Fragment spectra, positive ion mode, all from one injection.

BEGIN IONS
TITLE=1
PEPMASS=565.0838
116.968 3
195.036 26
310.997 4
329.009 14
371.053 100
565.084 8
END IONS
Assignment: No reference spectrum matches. Candidate ion formulas, none certain: C27H22N2O8PS+ (score 0.10, explains 100%). Elutes at 523 s.

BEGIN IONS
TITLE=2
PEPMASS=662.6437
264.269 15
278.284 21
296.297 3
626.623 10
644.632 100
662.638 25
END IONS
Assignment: A weak lead: Cer 43:2;O2, C43H83NO3, [M+H]+. (p = 0.59). Elutes at 524 s.
Peaks: 264.269 = C18H34N+; 278.284 = C19H36N+; 626.623 = C43H80NO+; 644.632 = C43H82NO2+; 662.638 = C43H84NO3+ (precursor)

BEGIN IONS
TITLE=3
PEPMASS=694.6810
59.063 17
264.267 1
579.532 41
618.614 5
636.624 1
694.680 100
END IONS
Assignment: Reads as inorganic or metal-containing ion. (p = 0.80). Elutes at 525 s.

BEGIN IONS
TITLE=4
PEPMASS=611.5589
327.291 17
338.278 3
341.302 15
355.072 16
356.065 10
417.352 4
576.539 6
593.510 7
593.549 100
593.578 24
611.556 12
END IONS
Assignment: Best ion formula, uncertain: C38H75O5+. Elutes at 526 s.
Peaks: 327.291 = C20H39O3+; 593.549 = C38H73O4+; 611.556 = C38H75O5+ (precursor)

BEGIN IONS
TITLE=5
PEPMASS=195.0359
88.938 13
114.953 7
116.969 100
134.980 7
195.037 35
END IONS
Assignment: Reads as inorganic or metal-containing ion. (p = 0.80). Elutes at 528 s.

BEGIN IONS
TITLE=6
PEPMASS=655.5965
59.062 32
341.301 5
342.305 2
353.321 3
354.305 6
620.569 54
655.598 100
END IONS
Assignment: Best ion formula, uncertain: C39H79N2O5+. Another ion of the same compound would help confirm this. Elutes at 529 s.

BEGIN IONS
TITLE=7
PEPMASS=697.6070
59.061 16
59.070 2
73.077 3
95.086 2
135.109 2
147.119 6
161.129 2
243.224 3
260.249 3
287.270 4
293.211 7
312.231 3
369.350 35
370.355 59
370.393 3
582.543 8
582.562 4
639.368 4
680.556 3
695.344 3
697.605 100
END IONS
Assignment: Best ion formula, uncertain: C41H81N2O6+. Another ion of the same compound would help confirm this. (p = 0.54). Elutes at 532 s.
Peaks: 59.061 = C2H7N2+; 73.077 = C3H9N2+; 287.270 = C16H35N2O2+; 293.211 = C18H29O3+; 582.543 = C36H72NO4+; 582.562 = C40H72NO+; 697.605 = C41H81N2O6+ (precursor)

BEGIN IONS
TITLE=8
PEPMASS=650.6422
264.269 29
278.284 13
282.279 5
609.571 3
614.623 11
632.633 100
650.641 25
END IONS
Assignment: A weak lead: Cer 42:1;O2, C42H83NO3, [M+H]+. (p = 0.54). Elutes at 534 s.
Peaks: 264.269 = C18H34N+; 278.284 = C19H36N+; 282.279 = C18H36NO+; 614.623 = C42H80NO+; 632.633 = C42H82NO2+; 650.641 = C42H84NO3+ (precursor)

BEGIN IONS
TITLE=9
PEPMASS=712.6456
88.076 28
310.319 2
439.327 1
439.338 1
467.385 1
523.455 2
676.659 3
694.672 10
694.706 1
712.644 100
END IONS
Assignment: Best ion formula, uncertain: C43H86NO6+. This scan alone may not settle the call. (p = 0.71). Elutes at 534 s.
Peaks: 88.076 = C4H10NO+; 712.644 = C43H86NO6+ (precursor)

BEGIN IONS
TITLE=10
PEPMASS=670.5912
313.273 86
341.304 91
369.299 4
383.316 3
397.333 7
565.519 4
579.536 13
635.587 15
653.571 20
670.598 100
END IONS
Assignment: Best ion formula, uncertain: C40H80NO6+. Elutes at 545 s.
Peaks: 313.273 = C19H37O3+; 341.304 = C21H41O3+; 369.299 = C22H41O4+; 397.333 = C24H45O4+; 565.519 = C36H69O4+; 579.536 = C37H71O4+; 653.571 = C40H77O6+; 670.598 = C40H80NO6+ (precursor)

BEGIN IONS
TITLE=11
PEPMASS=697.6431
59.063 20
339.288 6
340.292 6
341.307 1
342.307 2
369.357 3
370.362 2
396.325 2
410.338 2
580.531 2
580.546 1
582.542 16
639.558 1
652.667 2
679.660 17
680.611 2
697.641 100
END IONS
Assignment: Ion formula C42H85N2O5+; adduct and structure open. Another ion of the same compound would help confirm this. Elutes at 550 s.

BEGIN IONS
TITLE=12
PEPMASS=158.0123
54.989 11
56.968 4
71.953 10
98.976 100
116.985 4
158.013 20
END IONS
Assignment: Reads as inorganic or metal-containing ion. (p = 0.80). Elutes at 552 s.

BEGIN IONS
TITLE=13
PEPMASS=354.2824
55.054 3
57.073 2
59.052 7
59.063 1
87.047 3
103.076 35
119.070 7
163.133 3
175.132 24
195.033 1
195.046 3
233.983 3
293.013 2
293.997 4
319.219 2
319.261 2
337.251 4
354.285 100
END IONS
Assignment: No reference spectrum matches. No formula scored well. Small ions: 119.070 C5H11O3+, 103.076 C5H11O2+, 55.054 C4H7+. Elutes at 554 s.

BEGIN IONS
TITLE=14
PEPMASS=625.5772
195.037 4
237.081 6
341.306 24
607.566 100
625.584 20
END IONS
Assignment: Best ion formula, uncertain: C39H77O5+. Elutes at 554 s.
Peaks: 341.306 = C21H41O3+; 607.566 = C39H75O4+; 625.584 = C39H77O5+ (precursor)

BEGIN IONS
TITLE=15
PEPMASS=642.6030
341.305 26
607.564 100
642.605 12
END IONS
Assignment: Best ion formula, uncertain: C39H80NO5+. Elutes at 555 s.
Peaks: 341.305 = C21H41O3+; 607.564 = C39H75O4+; 642.605 = C39H80NO5+ (precursor)

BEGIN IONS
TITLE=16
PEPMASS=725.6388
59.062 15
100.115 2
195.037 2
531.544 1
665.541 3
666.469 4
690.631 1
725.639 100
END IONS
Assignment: Best ion formula, uncertain: C43H85N2O6+. Another ion of the same compound would help confirm this. Elutes at 558 s.

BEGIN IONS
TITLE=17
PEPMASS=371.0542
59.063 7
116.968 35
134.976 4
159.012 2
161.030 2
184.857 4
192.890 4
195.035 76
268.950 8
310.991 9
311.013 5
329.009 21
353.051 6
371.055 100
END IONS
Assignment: Reads as metal adduct ion. (p = 0.78). Elutes at 559 s.

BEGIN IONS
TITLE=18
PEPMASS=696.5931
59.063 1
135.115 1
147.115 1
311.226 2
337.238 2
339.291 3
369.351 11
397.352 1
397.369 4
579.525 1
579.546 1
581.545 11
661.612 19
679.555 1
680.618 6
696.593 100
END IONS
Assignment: Ion formula C45H78NO4+; adduct and structure open. This scan alone may not settle the call. Elutes at 560 s.

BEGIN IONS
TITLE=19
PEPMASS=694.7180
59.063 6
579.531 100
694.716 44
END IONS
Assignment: Reads as inorganic or metal-containing ion. (p = 0.80). Elutes at 562 s.

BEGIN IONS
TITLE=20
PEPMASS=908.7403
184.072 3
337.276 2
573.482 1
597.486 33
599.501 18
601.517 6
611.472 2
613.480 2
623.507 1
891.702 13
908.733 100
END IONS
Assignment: Likely formula C57H94O7 ([M+NH4]+, ion C57H98NO7+). (p = 0.97). Elutes at 568 s.
Peaks: 597.486 = C39H65O4+; 599.501 = C39H67O4+; 601.517 = C39H69O4+; 611.472 = C39H63O5+; 613.480 = C39H65O5+; 908.733 = C57H98NO7+ (precursor)

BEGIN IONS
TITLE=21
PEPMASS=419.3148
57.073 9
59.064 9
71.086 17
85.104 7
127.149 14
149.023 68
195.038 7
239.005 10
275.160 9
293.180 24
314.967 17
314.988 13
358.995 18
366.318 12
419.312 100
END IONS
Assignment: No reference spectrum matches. No formula scored well. Small ions: 127.149 C9H19+, 71.086 C5H11+. Elutes at 569 s.

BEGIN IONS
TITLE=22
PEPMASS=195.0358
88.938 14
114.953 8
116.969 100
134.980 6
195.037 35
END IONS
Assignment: Reads as inorganic or metal-containing ion. (p = 0.80). Elutes at 572 s.

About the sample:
Organism or sample type: Homo sapiens
Method: positive mode QTOF
Material: fasted plasma
Clinical group: bipolar disorder (type I)
Dataset: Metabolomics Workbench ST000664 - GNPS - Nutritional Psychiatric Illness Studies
